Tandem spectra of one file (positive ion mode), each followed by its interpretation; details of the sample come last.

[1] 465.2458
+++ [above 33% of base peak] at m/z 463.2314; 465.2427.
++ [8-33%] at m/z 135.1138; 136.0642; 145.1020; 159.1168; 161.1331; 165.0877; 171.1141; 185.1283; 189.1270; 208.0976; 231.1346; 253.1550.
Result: Ion formula probably C23H38NaO8+. Elutes at 3.9 min.

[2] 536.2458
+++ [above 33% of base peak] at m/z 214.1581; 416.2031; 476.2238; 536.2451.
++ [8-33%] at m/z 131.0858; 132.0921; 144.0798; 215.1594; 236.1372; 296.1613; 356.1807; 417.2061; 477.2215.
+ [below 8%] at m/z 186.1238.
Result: Losses from the precursor: C2H4O2 to 476.2238. By mass alone: 131.0858 C10H11+. Elutes at 5.2 min.

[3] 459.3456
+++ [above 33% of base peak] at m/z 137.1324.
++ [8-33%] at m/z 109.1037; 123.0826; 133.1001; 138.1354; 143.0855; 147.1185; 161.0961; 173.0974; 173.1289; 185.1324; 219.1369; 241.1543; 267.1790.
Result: Ion formula probably C29H47O4+. Elutes at 4.7 min.

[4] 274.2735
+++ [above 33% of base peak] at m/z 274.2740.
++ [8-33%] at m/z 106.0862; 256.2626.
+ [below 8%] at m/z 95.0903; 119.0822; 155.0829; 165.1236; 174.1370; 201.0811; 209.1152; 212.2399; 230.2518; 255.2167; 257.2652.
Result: Ion C16H36NO2+, likely [M+H]+ of C16H35NO2; structure open. Elutes at 4.9 min.
Annotated peaks: 106.0862 = C4H12NO2+ (C12H24 lost) | 256.2626 = C16H34NO+ (H2O lost) | 274.2740 = C16H36NO2+ (precursor)

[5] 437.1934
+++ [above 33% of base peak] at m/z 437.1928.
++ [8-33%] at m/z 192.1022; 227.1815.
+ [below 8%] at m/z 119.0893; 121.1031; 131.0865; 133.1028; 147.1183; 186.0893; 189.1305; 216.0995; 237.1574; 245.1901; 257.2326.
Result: Ion formula probably C24H30NaO6+. A better scan would help confirm this. Elutes at 5.4 min.

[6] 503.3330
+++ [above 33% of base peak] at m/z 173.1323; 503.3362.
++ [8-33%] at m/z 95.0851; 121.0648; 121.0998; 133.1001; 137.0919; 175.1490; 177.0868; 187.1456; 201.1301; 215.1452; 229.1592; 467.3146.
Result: Ion formula probably C28H48NaO6+. Class: Steroids and steroid derivatives. Elutes at 4.0 min.
Annotated peaks: 95.0851 = C7H11+ | 121.0648 = C8H9O+ | 133.1001 = C10H13+ | 173.1323 = C13H17+ | 229.1592 = C16H21O+ | 503.3362 = C28H48NaO6+ (precursor)

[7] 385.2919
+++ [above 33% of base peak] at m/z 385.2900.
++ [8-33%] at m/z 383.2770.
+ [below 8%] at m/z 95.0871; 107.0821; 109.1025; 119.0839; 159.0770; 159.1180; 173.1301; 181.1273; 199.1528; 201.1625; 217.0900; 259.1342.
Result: Unassigned. Elutes at 4.6 min.

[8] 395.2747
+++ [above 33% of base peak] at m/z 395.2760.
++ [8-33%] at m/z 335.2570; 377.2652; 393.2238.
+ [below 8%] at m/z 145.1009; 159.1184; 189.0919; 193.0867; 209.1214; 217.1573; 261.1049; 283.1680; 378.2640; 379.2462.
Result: Ion formula probably C21H40NaO5+. This ion alone may not settle the call. Elutes at 4.1 min.

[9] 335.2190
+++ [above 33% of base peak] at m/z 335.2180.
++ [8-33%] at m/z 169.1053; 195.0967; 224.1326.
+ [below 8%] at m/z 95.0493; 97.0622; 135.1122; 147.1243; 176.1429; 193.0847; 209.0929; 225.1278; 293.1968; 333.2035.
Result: Ion formula probably C18H32NaO4+. A better scan would help confirm this. Elutes at 5.5 min.

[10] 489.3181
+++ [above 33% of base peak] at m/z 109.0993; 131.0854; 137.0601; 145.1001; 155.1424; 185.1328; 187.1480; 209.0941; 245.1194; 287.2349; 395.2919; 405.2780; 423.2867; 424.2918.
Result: Ion formula probably C29H45O6+. A better scan would help confirm this. Elutes at 4.7 min.
Annotated peaks: 131.0854 = C10H11+ | 137.0601 = C8H9O2+ | 145.1001 = C11H13+ | 155.1424 = C10H19O+ | 185.1328 = C14H17+ | 187.1480 = C14H19+ | 405.2780 = C28H37O2+ (CH8O4 lost) | 423.2867 = C28H39O3+ (CH6O3 lost)

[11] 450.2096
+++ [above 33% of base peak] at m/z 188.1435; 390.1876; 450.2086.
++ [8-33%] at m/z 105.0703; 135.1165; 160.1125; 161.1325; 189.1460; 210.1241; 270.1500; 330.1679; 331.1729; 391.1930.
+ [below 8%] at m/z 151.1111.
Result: Losses from the precursor: C2H4O2 to 390.1876. By mass alone: 161.1325 C12H17+, 160.1125 C11H14N+, 135.1165 C10H15+, 105.0703 C8H9+. Elutes at 5.0 min.

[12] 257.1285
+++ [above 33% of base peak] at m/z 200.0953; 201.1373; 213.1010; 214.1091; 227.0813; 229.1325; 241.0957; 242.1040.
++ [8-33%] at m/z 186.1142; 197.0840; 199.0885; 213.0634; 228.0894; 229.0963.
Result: Ion formula probably C15H17N2O2+. Elutes at 4.3 min.
Annotated peaks: 186.1142 = C12H14N2+• | 197.0840 = C13H11NO+• | 213.1010 = C13H13N2O+ (C2H4O lost) | 214.1091 = C13H14N2O+• | 227.0813 = C13H11N2O2+ (C2H6 lost) | 228.0894 = C13H12N2O2+• | 229.0963 = C13H13N2O2+ (C2H4 lost) | 229.1325 = C14H17N2O+ (CO lost) | 241.0957 = C14H13N2O2+ (CH4 lost) | 242.1040 = C14H14N2O2+•

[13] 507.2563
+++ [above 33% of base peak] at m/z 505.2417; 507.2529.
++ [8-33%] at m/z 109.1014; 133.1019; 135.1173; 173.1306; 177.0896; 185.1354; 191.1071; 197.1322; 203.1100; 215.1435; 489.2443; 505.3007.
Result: Losses from the precursor: H2O to 489.2443. By mass alone: 135.1173 C10H15+, 109.1014 C8H13+. Elutes at 3.8 min.

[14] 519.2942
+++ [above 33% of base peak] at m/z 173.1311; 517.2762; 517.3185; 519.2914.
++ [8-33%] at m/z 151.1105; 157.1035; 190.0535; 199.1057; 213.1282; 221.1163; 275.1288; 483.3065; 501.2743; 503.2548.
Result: Unassigned. Elutes at 4.3 min.

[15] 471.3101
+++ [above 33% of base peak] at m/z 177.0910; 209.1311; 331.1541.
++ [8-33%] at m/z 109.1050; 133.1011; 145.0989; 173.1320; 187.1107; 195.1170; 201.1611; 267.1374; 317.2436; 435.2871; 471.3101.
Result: Composition C29H43O5+; not identified further. Elutes at 4.8 min.

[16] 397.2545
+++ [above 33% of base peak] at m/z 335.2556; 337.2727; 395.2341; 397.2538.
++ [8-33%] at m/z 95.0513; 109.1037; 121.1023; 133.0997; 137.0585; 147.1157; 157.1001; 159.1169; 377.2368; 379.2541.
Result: By mass alone: 159.1169 C12H15+. Elutes at 4.0 min.

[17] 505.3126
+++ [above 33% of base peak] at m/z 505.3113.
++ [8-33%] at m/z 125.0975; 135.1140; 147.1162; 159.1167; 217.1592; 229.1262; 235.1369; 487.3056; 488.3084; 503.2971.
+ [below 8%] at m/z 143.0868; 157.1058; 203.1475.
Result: Ion formula probably C27H46NaO7+. Elutes at 5.2 min.

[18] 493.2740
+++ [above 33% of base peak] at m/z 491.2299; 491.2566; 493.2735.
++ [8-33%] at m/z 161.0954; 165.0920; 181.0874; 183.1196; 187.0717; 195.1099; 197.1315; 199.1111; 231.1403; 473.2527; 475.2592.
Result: Unassigned. Elutes at 3.9 min.

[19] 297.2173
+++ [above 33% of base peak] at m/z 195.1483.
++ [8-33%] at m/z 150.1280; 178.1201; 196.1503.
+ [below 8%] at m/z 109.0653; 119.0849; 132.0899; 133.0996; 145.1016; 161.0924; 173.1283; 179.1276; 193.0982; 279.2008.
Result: Ion C16H29N2O3+, likely [M+H]+ of C16H28N2O3; structure open. Elutes at 4.4 min.
Annotated peaks: 150.1280 = C10H16N+ (C6H13NO3 lost) | 195.1483 = C11H19N2O+ (C5H10O2 lost)

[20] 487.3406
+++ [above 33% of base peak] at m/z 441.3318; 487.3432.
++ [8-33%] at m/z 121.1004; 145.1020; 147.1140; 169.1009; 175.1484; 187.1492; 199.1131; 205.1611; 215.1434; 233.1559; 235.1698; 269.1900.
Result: Composition C30H47O5+; not identified further. Elutes at 5.1 min.

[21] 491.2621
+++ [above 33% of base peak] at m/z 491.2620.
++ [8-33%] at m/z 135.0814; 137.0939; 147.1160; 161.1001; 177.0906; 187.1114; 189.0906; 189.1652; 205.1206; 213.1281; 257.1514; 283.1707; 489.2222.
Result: Ion formula probably C25H40NaO8+. A better scan would help confirm this. Elutes at 3.9 min.

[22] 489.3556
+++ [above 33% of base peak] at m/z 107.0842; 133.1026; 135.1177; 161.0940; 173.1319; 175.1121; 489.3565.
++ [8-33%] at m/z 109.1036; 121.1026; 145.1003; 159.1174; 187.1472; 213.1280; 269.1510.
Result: Composition C30H49O5+; not identified further. Elutes at 4.1 min.

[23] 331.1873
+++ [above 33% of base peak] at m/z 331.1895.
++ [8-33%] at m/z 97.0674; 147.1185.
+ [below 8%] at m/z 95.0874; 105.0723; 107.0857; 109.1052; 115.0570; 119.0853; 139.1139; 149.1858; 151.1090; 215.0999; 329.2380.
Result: Ion formula probably C18H28NaO4+. Elutes at 5.4 min.

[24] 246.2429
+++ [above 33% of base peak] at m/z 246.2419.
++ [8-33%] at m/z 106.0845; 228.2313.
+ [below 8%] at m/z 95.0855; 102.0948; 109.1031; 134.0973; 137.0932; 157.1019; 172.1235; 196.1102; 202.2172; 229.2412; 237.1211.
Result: Composition C14H32NO2+; not identified further. Elutes at 4.3 min.

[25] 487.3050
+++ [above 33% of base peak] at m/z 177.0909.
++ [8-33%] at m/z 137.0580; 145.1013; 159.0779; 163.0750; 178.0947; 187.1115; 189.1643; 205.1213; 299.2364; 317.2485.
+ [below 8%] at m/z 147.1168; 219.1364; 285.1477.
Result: Ion formula probably C29H43O6+. A better scan would help confirm this. Elutes at 4.8 min.
Annotated peaks: 145.1013 = C11H13+ | 147.1168 = C11H15+ | 163.0750 = C10H11O2+ | 177.0909 = C11H13O2+ | 187.1115 = C13H15O+ | 189.1643 = C14H21+ | 205.1213 = C13H17O2+ | 285.1477 = C18H21O3+ | 299.2364 = C21H31O+ (C8H12O5 lost) | 317.2485 = C21H33O2+ (C8H10O4 lost)

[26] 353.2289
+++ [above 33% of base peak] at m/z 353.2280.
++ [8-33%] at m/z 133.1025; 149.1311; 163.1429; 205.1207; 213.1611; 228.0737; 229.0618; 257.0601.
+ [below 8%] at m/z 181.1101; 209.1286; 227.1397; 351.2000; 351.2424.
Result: Ion formula probably C18H34NaO5+. A better scan would help confirm this. Elutes at 4.4 min.

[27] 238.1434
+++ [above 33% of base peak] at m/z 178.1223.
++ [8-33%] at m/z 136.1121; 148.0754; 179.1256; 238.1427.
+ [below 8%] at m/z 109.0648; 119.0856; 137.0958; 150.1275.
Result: Ion C13H20NO3+, likely [M+H]+ of C13H19NO3; structure open. Elutes at 4.7 min.
Annotated peaks: 109.0648 = C7H9O+ (C6H11NO2 lost) | 136.1121 = C9H14N+ (C4H6O3 lost) | 148.0754 = C9H10NO+ (C4H10O2 lost) | 178.1223 = C11H16NO+ (C2H4O2 lost) | 238.1427 = C13H20NO3+ (precursor)

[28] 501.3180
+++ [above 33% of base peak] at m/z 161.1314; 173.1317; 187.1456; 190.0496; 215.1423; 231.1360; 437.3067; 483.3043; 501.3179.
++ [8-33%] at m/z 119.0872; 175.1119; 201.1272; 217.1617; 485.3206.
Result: Composition C30H45O6+; not identified further. A better scan would help confirm this. Elutes at 4.5 min.

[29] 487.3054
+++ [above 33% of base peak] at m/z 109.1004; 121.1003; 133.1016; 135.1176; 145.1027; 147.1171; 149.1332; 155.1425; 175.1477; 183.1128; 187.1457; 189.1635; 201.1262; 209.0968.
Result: Ion formula probably C29H43O6+. A better scan would help confirm this. Elutes at 5.1 min.
Annotated peaks: 109.1004 = C8H13+ | 121.1003 = C9H13+ | 133.1016 = C10H13+ | 135.1176 = C10H15+ | 147.1171 = C11H15+ | 149.1332 = C11H17+ | 155.1425 = C10H19O+ | 175.1477 = C13H19+ | 189.1635 = C14H21+ | 201.1262 = C14H17O+ | 209.0968 = C15H13O+

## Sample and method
Organism or sample type: Atta texana
Acquired on: maXis
Sample metadata: method: C18 reversed phase LC, maXis Q-TOF, ESI positive; material: fungus garden; extract: dichloromethane-methanol (2:1); setting: fungus garden layer B
Data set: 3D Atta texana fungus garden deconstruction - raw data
Keywords: Atta texana, Fungus-growing Atta texana
